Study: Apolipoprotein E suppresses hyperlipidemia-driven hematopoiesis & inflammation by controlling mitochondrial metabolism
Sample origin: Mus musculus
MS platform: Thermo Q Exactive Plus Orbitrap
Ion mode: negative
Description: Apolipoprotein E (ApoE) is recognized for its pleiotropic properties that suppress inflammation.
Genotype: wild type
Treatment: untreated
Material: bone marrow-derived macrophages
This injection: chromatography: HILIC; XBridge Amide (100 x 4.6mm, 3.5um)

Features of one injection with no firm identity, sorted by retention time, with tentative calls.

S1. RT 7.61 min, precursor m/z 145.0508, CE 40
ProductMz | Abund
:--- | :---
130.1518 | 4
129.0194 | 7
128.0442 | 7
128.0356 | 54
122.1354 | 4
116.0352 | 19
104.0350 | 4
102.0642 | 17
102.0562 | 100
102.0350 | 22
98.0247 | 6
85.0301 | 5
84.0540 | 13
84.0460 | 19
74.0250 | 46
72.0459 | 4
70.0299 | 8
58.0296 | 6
Fragments: 129.0194 C5H5O4-, 85.0301 C4H5O2-. The ion is C6H9O4-. Possibly formed in the source. Much of the strong signal is not assigned to this ion. The spectrum may be mixed.

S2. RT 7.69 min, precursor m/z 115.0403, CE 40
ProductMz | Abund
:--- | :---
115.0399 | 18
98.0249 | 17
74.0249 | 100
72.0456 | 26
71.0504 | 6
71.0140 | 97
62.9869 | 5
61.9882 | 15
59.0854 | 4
Main product ions: 71.0504 C4H7O-, 71.0140 C3H3O2-. The ion is C5H7O3-. Much of the strong signal is not assigned to this ion. The spectrum may be mixed.

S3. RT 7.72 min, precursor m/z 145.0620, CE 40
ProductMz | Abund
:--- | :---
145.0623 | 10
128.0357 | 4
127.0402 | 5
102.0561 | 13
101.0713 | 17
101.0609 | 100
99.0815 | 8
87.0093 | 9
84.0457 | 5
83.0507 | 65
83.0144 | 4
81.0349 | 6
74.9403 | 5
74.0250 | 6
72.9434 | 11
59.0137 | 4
Peaks explained: 102.0561 C4H8NO2-, 101.0713 C4H9N2O-, 87.0093 C3H3O3-, 74.0250 C2H4NO2-. The ion is C5H9N2O3-. The spectrum may be mixed.

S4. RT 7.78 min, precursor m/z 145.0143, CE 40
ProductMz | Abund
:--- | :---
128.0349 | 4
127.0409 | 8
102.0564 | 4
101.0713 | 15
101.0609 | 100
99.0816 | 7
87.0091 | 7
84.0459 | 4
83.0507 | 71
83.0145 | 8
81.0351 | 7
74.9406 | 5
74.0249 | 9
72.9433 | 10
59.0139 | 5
Fragments: 87.0091 C3H3O3-, 83.0145 C4H3O2-, 59.0139 C2H3O2-. The ion is C5H5O5-. Much of the strong signal is not assigned to this ion. The spectrum may be mixed.

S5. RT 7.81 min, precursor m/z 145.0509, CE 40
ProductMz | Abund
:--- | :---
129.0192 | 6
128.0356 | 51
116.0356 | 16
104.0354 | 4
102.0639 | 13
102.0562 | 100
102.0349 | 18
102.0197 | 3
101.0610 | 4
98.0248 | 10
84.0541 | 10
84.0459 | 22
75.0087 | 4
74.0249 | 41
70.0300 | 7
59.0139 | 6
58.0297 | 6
Peaks explained: 129.0192 C5H5O4-, 59.0139 C2H3O2-. The ion is C6H9O4-. Much of the strong signal is not assigned to this ion. The spectrum may be mixed.

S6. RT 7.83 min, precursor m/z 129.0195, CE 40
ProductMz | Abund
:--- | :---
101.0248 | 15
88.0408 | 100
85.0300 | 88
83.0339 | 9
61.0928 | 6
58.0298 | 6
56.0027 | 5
Neutral losses: CO2 to 85.0300. Main product ions: 101.0248 C4H5O3-, 85.0300 C4H5O2-. Ion C5H5O4-, likely [M-H]- of C5H6O4; structure open. Estimated probability 0.92. The spectrum may be mixed.

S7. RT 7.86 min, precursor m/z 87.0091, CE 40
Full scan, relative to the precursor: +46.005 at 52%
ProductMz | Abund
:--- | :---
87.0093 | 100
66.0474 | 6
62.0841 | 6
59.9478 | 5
Tentative composition C3H3O3-.

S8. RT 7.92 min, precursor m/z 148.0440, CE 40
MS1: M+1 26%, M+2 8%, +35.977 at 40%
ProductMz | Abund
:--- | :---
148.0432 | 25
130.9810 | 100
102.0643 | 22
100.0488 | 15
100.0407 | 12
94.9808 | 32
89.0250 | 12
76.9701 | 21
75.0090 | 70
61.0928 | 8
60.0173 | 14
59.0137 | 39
Neutral losses: CH4S to 100.0407. Fragments with one fitting formula: 100.0407 C4H6NO2-, 59.0137 C2H3O2-.

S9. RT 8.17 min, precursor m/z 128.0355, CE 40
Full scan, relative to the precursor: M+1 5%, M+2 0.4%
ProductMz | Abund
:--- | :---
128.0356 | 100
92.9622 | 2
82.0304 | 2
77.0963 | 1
Neutral losses: CH2O2 to 82.0304. The ion is C5H6NO3-.

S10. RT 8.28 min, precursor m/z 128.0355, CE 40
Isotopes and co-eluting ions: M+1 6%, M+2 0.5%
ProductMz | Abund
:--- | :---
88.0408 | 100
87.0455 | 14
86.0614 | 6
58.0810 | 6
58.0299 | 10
Tentative composition C5H6NO3-. Estimated probability 0.51.

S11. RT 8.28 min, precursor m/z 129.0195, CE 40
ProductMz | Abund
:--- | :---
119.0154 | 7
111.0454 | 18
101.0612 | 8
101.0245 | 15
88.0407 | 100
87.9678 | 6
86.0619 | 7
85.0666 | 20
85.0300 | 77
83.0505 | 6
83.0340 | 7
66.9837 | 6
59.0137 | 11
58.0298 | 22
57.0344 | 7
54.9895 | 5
Neutral losses: CO2 to 85.0300. Ion C5H5O4-, likely [M-H]- of C5H6O4; structure open. The spectrum may be mixed.

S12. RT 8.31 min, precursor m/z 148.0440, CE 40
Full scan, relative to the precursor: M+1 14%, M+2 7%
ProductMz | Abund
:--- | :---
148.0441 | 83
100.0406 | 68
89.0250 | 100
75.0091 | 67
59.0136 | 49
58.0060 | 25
Neutral losses: CH4S to 100.0406. Assigned ions: 100.0406 C4H6NO2-, 59.0136 C2H3O2-. The ion is C5H10NO2S-.

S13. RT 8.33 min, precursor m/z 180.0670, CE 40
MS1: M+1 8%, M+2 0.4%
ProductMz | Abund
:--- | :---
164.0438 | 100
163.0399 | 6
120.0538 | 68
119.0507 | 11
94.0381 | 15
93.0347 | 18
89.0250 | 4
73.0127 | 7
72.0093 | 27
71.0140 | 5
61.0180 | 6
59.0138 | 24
Main product ions: 119.0507 C8H7O-, 93.0347 C6H5O-, 72.0093 C2H2NO2-, 59.0138 C2H3O2-. The ion is C9H10NO3-. Much of the strong signal is not assigned to this ion.

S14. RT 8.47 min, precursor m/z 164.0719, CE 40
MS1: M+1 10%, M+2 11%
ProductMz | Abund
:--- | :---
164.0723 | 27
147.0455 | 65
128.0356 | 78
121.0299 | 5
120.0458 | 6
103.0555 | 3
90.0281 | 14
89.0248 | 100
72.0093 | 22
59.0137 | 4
Neutral losses: NH3 to 147.0455. Fragments: 147.0455 C9H7O2-, 121.0299 C7H5O2-, 120.0458 C7H6NO-, 72.0093 C2H2NO2-, 59.0137 C2H3O2-. C9H11NO2, seen as [M-H]-; assigned to Phenylalanine, NC(Cc1ccccc1)C(=O)O. Much of the strong signal is not assigned to this ion.

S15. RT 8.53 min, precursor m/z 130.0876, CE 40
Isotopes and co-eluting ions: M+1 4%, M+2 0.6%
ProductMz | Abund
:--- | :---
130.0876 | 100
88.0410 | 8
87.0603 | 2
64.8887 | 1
Neutral losses: C3H6 to 88.0410. Ion C6H12NO2-, likely [M-H]- of C6H13NO2; structure open. Estimated probability 0.88.
